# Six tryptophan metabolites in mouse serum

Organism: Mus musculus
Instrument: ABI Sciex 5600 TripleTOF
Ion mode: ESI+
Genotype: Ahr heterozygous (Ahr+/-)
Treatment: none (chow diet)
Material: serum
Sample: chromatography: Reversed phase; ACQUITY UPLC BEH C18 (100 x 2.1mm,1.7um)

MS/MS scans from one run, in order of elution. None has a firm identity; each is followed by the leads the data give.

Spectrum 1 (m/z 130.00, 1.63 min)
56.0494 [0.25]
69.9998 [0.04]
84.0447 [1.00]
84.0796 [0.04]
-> Likely inorganic or metal-containing ion. This scan alone may not settle the call. Confidence 0.78.

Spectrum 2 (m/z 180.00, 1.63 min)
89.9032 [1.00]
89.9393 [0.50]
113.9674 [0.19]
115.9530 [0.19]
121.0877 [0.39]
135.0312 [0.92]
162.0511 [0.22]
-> Likely inorganic or metal-containing ion. This scan alone may not settle the call. Confidence 0.78.

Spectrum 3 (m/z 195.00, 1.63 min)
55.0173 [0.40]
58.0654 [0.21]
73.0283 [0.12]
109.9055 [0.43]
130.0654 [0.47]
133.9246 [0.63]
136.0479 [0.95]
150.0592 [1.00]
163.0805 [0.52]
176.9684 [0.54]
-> No annotation.

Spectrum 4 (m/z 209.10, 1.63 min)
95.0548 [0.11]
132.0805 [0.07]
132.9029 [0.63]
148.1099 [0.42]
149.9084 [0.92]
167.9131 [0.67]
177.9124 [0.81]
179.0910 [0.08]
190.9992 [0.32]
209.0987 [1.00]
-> Likely inorganic or metal-containing ion. This scan alone may not settle the call. Confidence 0.78.

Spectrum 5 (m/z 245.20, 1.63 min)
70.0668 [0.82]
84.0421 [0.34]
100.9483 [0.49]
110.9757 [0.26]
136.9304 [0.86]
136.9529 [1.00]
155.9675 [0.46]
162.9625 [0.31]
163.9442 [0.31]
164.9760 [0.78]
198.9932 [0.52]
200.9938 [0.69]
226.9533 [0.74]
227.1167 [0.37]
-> Likely inorganic or metal-containing ion. This scan alone may not settle the call. Confidence 0.78.

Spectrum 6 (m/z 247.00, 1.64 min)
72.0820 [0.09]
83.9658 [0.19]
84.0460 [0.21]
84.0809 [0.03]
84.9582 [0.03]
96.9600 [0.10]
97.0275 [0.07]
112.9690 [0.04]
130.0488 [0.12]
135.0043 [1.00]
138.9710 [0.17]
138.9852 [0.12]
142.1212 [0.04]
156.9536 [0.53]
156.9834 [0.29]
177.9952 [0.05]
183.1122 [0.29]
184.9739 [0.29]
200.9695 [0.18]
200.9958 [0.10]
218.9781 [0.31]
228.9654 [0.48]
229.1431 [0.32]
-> Likely inorganic or metal-containing ion. This scan alone may not settle the call. Confidence 0.78.

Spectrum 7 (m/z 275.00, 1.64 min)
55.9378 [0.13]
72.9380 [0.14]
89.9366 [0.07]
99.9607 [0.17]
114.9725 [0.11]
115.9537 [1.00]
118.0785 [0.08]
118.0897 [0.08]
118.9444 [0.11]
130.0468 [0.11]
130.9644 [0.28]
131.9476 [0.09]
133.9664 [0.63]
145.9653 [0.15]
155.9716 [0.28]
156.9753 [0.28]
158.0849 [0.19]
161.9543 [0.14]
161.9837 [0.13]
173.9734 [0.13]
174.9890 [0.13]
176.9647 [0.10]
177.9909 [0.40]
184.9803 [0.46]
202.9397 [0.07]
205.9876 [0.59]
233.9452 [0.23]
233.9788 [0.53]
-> Likely inorganic or metal-containing ion. This scan alone may not settle the call. Confidence 0.78.

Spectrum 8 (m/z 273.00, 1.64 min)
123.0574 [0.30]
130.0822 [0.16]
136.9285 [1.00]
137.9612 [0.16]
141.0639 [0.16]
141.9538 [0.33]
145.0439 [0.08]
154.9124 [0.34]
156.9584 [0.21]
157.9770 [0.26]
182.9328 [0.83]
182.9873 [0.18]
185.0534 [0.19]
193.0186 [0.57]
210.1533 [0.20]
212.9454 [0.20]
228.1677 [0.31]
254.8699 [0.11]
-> Likely inorganic or metal-containing ion. This scan alone may not settle the call. Confidence 0.78.

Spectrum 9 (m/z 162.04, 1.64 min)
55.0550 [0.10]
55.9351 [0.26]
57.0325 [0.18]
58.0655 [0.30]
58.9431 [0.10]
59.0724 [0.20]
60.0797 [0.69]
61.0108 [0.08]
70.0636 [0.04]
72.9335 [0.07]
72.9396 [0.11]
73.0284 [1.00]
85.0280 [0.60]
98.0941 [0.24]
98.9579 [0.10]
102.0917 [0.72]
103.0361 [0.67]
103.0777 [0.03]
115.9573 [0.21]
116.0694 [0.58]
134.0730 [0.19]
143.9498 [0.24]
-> By mass alone: 85.0280 C4H5O2+, 73.0284 C3H5O2+, 58.0655 C3H8N+. Commonly read as 85.0280 (the acylcarnitine marker), though other structures fit.

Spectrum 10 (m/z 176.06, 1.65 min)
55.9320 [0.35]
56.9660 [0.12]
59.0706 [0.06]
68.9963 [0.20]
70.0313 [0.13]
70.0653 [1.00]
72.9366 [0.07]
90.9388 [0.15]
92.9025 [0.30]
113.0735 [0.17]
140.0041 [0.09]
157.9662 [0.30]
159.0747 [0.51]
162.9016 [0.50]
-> Likely inorganic or metal-containing ion. This scan alone may not settle the call. Confidence 0.78.

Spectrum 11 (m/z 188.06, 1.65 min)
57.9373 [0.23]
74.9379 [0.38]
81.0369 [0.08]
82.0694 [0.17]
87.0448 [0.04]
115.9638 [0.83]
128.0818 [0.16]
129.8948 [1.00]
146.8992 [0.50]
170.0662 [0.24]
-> Likely inorganic or metal-containing ion. Confidence 0.80. The spectrum may be mixed.

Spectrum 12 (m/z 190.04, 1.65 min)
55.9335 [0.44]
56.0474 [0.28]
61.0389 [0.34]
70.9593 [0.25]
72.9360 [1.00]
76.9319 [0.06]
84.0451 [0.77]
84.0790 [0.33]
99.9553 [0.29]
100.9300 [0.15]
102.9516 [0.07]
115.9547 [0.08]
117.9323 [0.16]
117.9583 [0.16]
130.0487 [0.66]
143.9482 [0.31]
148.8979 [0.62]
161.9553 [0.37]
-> Likely inorganic or metal-containing ion. This scan alone may not settle the call. Confidence 0.78.

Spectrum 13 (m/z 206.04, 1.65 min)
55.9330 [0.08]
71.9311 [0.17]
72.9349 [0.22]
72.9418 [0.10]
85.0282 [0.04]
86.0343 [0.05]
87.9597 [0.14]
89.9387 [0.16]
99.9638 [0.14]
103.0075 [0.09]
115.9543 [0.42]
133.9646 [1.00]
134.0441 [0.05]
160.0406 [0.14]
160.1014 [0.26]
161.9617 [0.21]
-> Likely inorganic or metal-containing ion. Confidence 0.80.

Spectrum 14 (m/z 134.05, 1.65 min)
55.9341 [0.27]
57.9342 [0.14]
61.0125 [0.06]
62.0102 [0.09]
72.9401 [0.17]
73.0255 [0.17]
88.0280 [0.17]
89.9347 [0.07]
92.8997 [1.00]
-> Likely inorganic or metal-containing ion. Confidence 0.80.

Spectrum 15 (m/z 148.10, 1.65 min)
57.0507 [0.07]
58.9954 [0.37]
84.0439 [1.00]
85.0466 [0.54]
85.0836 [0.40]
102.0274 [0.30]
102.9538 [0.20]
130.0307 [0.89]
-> Likely inorganic or metal-containing ion. This scan alone may not settle the call. Confidence 0.78. The spectrum may be mixed.
